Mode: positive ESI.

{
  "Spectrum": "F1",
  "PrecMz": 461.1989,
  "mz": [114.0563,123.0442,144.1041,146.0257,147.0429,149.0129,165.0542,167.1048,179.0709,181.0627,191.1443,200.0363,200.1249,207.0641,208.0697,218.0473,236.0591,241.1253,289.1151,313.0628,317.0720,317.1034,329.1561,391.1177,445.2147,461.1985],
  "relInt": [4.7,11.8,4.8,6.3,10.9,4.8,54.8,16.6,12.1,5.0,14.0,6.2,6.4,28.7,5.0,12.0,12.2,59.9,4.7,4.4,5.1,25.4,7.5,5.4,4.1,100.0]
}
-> Ion formula C19H34NaO11+; adduct and structure open. This ion alone may not settle the call. (p = 0.94). tR 2.9 min.
Fragment ions: m/z 461.1985 precursor | m/z 329.1561 C14H26NaO7+ loss of C5H8O4 | m/z 207.0641 C11H11O4+ | m/z 179.0709 C10H11O3+ | m/z 167.1048 C8H16NaO2+ | m/z 165.0542 C9H9O3+ | m/z 147.0429 C9H7O2+ | m/z 123.0442 C7H7O2+

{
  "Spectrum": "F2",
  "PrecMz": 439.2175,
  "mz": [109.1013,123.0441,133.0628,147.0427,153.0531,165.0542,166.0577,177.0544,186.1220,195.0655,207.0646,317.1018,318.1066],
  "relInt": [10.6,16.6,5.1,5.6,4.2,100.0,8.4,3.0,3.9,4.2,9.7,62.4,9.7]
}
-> Ion formula C19H35O11+; adduct and structure open. This scan alone may not settle the call. (p = 0.94). tR 2.9 min.
Fragment ions: m/z 207.0646 C11H11O4+ | m/z 195.0655 C10H11O4+ | m/z 165.0542 C9H9O3+ | m/z 123.0441 C7H7O2+ | m/z 109.1013 C8H13+

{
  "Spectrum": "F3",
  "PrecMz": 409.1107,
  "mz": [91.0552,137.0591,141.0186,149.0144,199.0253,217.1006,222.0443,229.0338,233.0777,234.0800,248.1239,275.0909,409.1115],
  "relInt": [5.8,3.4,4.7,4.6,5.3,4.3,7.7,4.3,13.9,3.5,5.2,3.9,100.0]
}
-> Ion formula probably C17H22NaO10+. (p = 0.80). tR 2.9 min.
Fragment ions: m/z 409.1115 precursor | m/z 275.0909 C15H15O5+ loss of C2H7NaO5 | m/z 233.0777 C11H14NaO4+ loss of C6H8O6 | m/z 229.0338 C9H9O7+ loss of C8H13NaO3 | m/z 141.0186 C6H5O4+ | m/z 137.0591 C8H9O2+
Structure candidates for C17H22O10 [M+Na]+, most likely first: O=C(CCC(O)Cc1cccc(O)c1)OC1OC(C(=O)O)C(O)C(O)C1O 13% | other 87%

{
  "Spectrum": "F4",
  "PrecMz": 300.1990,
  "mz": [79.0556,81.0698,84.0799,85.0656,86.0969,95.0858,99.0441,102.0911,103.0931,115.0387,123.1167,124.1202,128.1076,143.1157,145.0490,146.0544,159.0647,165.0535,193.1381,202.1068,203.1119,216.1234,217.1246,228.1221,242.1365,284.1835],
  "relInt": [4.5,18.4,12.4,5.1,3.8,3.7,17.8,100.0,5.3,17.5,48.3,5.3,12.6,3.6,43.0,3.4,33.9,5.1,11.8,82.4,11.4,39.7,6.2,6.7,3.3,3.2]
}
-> Reads as magnesium adduct ion (MgC12H31NO4Na+). (p = 0.56). tR 3.0 min.

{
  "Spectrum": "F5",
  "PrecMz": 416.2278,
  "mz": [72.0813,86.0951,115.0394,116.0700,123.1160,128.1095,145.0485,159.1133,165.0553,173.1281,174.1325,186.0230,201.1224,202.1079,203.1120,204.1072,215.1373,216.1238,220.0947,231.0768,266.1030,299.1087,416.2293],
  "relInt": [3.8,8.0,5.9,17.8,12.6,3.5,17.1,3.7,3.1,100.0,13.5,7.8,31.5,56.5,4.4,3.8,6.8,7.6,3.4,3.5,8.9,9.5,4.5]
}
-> Ion formula C20H34NO8+; adduct and structure open. This scan alone may not settle the call. Some main peaks are unassigned, so the spectrum may be mixed. tR 3.0 min.

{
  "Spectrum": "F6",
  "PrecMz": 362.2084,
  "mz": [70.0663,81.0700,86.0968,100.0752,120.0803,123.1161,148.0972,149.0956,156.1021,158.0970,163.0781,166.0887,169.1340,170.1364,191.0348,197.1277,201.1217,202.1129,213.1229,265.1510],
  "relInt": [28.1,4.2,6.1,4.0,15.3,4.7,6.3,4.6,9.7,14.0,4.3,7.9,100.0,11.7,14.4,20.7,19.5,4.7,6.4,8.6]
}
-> Tentatively Pro-Val-Phe, CC(C)C(NC(=O)C1CCCN1)C(=O)NC(Cc1ccccc1)C(=O)O or a related isomer (C19H27N3O4, [M+H]+). (p = 0.52). tR 3.0 min.
Fragment ions: m/z 213.1229 C10H17N2O3+ loss of C9H11NO | m/z 197.1277 C10H17N2O2+ loss of C9H11NO2 | m/z 169.1340 C9H17N2O+ loss of C10H11NO3 | m/z 158.0970 C11H12N+ | m/z 156.1021 C8H14NO2+ | m/z 149.0956 C10H13O+ | m/z 148.0972 C6H14NO3+ | m/z 123.1161 C9H15+ | m/z 120.0803 C8H10N+ | m/z 100.0752 C5H10NO+ | m/z 86.0968 C5H12N+ | m/z 81.0700 C6H9+
Structure candidates for C19H27N3O4 [M+H]+, most likely first: Pro-Val-Phe, CC(C)C(NC(=O)C1CCCN1)C(=O)NC(Cc1ccccc1)C(=O)O 52% | other 48%

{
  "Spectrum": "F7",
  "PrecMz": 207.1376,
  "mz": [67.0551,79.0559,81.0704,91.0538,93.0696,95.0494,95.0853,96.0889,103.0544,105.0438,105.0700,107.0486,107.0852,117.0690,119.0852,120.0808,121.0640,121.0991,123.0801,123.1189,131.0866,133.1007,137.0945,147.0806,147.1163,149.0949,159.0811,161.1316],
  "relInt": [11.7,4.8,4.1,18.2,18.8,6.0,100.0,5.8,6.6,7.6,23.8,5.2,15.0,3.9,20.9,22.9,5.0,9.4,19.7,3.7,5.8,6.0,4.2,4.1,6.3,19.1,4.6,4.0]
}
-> Tentative formulas, best first: C13H19O2+ (score 0.90, explains 69%). If C13H19O2+: assigned ions: 159.0811 C11H11O+, 149.0949 C10H13O+, 147.1163 C11H15+, 147.0806 C10H11O+, 133.1007 C10H13+, 123.0801 C8H11O+, 121.0640 C8H9O+, 119.0852 C9H11+, 107.0852 C8H11+, 107.0486 C7H7O+, 105.0700 C8H9+, 103.0544 C8H7+, 95.0853 C7H11+, 95.0494 C6H7O+, 93.0696 C7H9+, 91.0538 C7H7+, 81.0704 C6H9+. tR 3.0 min.

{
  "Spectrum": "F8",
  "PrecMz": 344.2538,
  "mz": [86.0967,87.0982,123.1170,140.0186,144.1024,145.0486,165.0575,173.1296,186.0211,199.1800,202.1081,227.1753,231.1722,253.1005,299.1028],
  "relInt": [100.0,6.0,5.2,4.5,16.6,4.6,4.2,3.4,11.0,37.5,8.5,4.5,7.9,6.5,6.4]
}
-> Tentatively Leu-Ile-Val, CCC(C)C(NC(=O)C(N)CC(C)C)C(=O)NC(C(=O)O)C(C)C or a related isomer (C17H33N3O4, [M+H]+). (p = 0.51). tR 3.0 min.
Fragment ions: m/z 227.1753 C12H23N2O2+ loss of C5H11NO2 | m/z 199.1800 C11H23N2O+ loss of C6H11NO3 | m/z 145.0486 C6H9O4+ loss of C11H25N3 | m/z 144.1024 C7H14NO2+ | m/z 123.1170 C9H15+ | m/z 86.0967 C5H12N+
Structure candidates for C17H33N3O4 [M+H]+, most likely first: Ile-Ile-Val, CCC(C)C(N)C(=O)NC(C(=O)NC(C(=O)O)C(C)C)C(C)CC 18% | Leu-Ile-Val, CCC(C)C(NC(=O)C(N)CC(C)C)C(=O)NC(C(=O)O)C(C)C 7% | Ile-Leu-Val, CCC(C)C(N)C(=O)NC(CC(C)C)C(=O)NC(C(=O)O)C(C)C 7% | Leu-Leu-Val, CC(C)CC(N)C(=O)NC(CC(C)C)C(=O)NC(C(=O)O)C(C)C 5% | other 63%

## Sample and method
Sample origin: Malus domestica
MS platform: maXis
Material: apple cider
Strain: Granny
